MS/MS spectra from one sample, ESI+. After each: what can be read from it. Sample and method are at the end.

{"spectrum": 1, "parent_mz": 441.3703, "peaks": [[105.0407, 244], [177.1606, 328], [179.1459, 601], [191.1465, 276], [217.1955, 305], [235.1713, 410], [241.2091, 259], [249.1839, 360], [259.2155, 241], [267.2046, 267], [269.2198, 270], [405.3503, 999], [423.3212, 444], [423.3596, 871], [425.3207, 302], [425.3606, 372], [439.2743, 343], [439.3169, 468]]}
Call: Ion formula probably C30H49O2+. Some main peaks are unassigned, so the spectrum may be mixed. Observed at 456 s.

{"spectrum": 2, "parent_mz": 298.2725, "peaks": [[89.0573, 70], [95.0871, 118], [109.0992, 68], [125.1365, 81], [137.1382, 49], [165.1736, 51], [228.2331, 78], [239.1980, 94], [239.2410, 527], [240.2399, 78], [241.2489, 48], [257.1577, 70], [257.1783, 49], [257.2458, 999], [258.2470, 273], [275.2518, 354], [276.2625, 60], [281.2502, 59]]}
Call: Ion formula probably C18H36NO2+. This scan alone may not settle the call. Observed at 457 s.

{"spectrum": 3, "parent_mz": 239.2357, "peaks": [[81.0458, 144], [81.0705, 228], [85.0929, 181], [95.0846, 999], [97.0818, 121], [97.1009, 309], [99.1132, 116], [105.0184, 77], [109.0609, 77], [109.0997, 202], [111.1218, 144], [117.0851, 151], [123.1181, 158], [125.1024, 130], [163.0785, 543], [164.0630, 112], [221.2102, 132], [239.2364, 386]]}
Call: Ion C16H31O+, likely [M+H]+ of C16H30O; structure open. Estimated probability 0.71. Observed at 458 s.
Assigned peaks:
- m/z 239.2364 precursor
- m/z 123.1181 C9H15+
- m/z 109.0997 C8H13+
- m/z 97.1009 C7H13+
- m/z 95.0846 C7H11+
- m/z 81.0705 C6H9+

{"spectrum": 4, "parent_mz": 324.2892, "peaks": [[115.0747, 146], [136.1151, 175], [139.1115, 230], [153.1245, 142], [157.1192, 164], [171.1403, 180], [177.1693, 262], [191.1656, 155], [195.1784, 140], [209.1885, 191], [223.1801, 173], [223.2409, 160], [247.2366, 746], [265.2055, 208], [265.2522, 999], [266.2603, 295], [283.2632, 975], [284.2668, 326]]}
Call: Ion formula probably C20H38NO2+. Observed at 462 s.

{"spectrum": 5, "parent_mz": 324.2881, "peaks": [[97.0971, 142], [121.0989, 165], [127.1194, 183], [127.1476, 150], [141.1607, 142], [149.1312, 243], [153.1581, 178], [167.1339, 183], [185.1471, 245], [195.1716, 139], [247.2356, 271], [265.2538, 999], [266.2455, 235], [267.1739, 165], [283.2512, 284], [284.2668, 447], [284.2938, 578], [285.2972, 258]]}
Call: Ion formula probably C20H38NO2+. Observed at 465 s.

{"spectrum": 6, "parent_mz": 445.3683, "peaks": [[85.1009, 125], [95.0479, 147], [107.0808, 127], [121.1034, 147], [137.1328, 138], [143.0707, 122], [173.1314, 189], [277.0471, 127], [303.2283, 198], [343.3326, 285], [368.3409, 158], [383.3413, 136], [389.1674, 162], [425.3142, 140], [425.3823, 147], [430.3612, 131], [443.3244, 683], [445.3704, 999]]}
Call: Ion formula probably C29H49O3+. This scan alone may not settle the call. Some main peaks are unassigned, so the spectrum may be mixed. Observed at 470 s.

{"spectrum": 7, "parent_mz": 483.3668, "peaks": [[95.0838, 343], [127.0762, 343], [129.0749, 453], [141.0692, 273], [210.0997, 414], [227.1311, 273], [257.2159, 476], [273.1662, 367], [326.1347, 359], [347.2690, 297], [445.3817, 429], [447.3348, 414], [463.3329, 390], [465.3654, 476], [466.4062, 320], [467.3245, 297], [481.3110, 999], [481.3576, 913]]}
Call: No confident formula. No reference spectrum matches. Observed at 470 s.

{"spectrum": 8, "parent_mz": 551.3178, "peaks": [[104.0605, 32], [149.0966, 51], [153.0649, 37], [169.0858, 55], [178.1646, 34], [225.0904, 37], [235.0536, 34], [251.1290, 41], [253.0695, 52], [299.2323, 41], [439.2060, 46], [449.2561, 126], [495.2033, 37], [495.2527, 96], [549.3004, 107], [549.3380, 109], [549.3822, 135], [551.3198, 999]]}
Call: Precursor loses C4H8 to 495.2527. No confident formula. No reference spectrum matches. Observed at 470 s.

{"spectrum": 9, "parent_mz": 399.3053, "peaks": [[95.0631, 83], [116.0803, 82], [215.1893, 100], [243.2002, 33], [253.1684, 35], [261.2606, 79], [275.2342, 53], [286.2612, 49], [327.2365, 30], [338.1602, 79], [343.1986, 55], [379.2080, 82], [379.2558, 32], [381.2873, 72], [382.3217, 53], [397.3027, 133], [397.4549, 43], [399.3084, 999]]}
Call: Ion formula probably C23H43O5+. This scan alone may not settle the call. Observed at 471 s.

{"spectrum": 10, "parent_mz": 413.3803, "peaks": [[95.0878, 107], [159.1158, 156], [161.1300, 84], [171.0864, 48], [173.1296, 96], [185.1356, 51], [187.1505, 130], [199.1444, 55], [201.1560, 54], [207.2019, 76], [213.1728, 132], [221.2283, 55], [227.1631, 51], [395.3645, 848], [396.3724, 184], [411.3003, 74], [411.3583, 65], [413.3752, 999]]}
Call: Composition C29H49O+; not identified further. This scan alone may not settle the call. Estimated probability 0.96. Observed at 471 s.
Assigned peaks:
- m/z 413.3752 precursor
- m/z 395.3645 C29H47+
- m/z 221.2283 C16H29+
- m/z 159.1158 C12H15+
Chance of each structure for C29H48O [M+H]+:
- 4,4-dimethyl-8,14-cholestadien-3beta-ol, CC(C)CCCC(C)C1CC=C2C3=C(CCC21C)C1(C)CCC(O)C(C)(C)C1CC3, p=8%
- CC(C)CCCC(C)C1CCC2C3=CC=C4CCC(O)CCC4(C)C(CCC21C)C3, p=4%
- something else, p=88%

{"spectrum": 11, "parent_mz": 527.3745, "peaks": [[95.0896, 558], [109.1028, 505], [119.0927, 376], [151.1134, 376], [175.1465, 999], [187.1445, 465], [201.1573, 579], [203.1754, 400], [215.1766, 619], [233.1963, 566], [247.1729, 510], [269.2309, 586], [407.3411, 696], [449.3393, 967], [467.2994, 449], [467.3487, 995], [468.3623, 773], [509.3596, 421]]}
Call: Composition C33H51O5+; not identified further. This scan alone may not settle the call. Some main peaks are unassigned, so the spectrum may be mixed. Observed at 474 s.

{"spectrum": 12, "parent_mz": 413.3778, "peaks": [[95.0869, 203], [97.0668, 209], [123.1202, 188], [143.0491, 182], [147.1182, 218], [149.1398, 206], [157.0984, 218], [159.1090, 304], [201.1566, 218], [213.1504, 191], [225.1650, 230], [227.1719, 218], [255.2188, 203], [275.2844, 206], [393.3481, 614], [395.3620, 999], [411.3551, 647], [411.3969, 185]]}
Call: Ion formula probably C29H49O+. Some main peaks are unassigned, so the spectrum may be mixed. Observed at 475 s.

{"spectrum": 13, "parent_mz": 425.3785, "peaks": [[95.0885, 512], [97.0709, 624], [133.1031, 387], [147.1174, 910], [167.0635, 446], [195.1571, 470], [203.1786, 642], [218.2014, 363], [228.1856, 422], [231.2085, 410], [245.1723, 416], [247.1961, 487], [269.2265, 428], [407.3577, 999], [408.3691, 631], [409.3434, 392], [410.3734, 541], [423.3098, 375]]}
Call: Ion formula probably C30H49O+. This scan alone may not settle the call. Some main peaks are unassigned, so the spectrum may be mixed. Observed at 476 s.

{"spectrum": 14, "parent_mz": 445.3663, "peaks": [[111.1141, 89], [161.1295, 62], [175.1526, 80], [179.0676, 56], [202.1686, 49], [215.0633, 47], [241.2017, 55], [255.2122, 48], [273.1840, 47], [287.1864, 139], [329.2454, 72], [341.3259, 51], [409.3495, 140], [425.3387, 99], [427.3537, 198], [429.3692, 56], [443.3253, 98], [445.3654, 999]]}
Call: Ion formula probably C29H49O3+. Observed at 477 s.

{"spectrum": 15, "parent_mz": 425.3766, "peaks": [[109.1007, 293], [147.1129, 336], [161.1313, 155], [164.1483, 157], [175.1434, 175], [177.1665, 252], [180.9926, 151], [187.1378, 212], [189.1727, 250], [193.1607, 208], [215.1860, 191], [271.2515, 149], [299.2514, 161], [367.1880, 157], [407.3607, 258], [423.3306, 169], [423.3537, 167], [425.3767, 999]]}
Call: Ion formula probably C30H49O+. This scan alone may not settle the call. Some main peaks are unassigned, so the spectrum may be mixed. Observed at 477 s.

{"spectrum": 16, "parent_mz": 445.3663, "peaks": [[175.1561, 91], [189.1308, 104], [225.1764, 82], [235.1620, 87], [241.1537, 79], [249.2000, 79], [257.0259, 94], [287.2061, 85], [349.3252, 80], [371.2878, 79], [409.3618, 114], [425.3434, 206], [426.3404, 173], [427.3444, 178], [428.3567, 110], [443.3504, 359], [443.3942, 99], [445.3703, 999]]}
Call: Ion formula probably C29H49O3+. This scan alone may not settle the call. Observed at 478 s.

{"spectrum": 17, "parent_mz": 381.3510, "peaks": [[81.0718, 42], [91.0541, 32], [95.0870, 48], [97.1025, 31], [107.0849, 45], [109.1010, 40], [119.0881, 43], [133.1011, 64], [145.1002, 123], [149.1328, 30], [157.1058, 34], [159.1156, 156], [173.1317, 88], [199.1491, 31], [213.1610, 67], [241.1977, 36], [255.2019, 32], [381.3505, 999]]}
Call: Composition C28H45+; not identified further. This scan alone may not settle the call. Estimated probability 0.91. Observed at 488 s.
Assigned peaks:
- m/z 241.1977 C18H25+
- m/z 199.1491 C15H19+
- m/z 173.1317 C13H17+
- m/z 159.1156 C12H15+
- m/z 149.1328 C11H17+
- m/z 145.1002 C11H13+
- m/z 133.1011 C10H13+
- m/z 109.1010 C8H13+
- m/z 107.0849 C8H11+
- m/z 97.1025 C7H13+
- m/z 95.0870 C7H11+
- m/z 91.0541 C7H7+

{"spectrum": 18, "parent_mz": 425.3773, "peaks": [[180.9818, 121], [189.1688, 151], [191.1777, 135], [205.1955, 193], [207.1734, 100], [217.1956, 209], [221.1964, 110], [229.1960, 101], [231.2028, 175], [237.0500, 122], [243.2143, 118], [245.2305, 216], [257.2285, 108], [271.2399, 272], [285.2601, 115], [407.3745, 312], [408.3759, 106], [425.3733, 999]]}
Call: Composition C30H49O+; not identified further. Observed at 488 s.

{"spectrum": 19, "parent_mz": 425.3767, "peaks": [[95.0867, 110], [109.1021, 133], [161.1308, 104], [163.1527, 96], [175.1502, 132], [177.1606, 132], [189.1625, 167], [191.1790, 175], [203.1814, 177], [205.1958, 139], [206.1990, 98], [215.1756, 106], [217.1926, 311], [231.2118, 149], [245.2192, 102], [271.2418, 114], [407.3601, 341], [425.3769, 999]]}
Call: Composition C30H49O+; not identified further. Likely class: Prenol lipids. Estimated probability 0.99. Observed at 489 s.
Assigned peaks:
- m/z 425.3769 precursor
- m/z 271.2418 C20H31+
- m/z 231.2118 C17H27+
- m/z 217.1926 C16H25+
- m/z 205.1958 C15H25+
- m/z 203.1814 C15H23+
- m/z 191.1790 C14H23+
- m/z 189.1625 C14H21+
- m/z 161.1308 C12H17+
- m/z 109.1021 C8H13+
- m/z 95.0867 C7H11+

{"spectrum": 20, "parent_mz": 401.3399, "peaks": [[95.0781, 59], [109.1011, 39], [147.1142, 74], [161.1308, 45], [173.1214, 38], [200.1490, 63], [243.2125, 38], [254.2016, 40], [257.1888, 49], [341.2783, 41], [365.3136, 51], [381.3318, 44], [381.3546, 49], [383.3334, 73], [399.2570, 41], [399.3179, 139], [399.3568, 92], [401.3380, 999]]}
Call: Ion formula probably C27H45O2+. Observed at 489 s.

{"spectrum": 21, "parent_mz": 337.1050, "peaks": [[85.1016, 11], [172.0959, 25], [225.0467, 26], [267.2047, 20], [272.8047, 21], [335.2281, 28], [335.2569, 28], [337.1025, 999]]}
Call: Composition C18H18NaO5+; not identified further. This ion alone may not settle the call. Observed at 490 s.

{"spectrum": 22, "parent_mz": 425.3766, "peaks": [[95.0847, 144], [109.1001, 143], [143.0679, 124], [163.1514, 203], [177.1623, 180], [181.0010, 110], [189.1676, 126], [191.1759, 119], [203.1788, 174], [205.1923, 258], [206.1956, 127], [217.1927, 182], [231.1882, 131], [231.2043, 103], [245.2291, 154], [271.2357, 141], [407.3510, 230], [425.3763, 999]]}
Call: Ion formula probably C30H49O+. Observed at 492 s.

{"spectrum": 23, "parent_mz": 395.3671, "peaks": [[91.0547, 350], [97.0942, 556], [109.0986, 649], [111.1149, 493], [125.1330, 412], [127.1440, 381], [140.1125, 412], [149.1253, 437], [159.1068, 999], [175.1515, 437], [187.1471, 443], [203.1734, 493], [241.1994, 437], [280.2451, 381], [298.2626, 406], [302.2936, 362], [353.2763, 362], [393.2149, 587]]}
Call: By mass alone: 125.1330 C9H17+, 111.1149 C8H15+. No confident formula. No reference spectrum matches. Observed at 523 s.

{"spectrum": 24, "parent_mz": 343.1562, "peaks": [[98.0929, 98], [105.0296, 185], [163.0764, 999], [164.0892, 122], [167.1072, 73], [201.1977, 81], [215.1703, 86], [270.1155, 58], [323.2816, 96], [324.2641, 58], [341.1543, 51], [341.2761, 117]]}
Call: Likely Di(propylene glycol) dibenzoate, CC(COCC(C)OC(=O)c1ccccc1)OC(=O)c1ccccc1 (C20H22O5, [M+H]+). This scan alone may not settle the call. Estimated probability 0.76. Observed at 524 s.
Assigned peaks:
- m/z 167.1072 C10H15O2+
- m/z 163.0764 C10H11O2+ from *CC(C)OC(=O)c1ccccc1
Chance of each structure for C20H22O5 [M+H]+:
- Di(propylene glycol) dibenzoate, CC(COCC(C)OC(=O)c1ccccc1)OC(=O)c1ccccc1, p=76%
- 2-(2-benzoyloxypropoxy)propyl benzoate, CC(COC(=O)c1ccccc1)OCC(C)OC(=O)c1ccccc1, p=4%
- something else, p=20%

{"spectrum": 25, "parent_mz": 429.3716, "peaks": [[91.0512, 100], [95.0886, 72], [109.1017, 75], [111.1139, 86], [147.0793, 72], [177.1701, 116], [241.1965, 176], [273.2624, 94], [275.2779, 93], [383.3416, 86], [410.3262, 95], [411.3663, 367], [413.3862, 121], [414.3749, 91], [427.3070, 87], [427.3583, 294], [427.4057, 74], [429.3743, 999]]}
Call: Ion formula probably C29H49O2+. Observed at 525 s.

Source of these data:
Source given for the study: environmental samples
MS platform: maXis
Method: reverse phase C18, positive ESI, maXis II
Material: soil swab near human cadaver
Setting: semi-arid steppe facility
Treatment: cadaver decomposition
Data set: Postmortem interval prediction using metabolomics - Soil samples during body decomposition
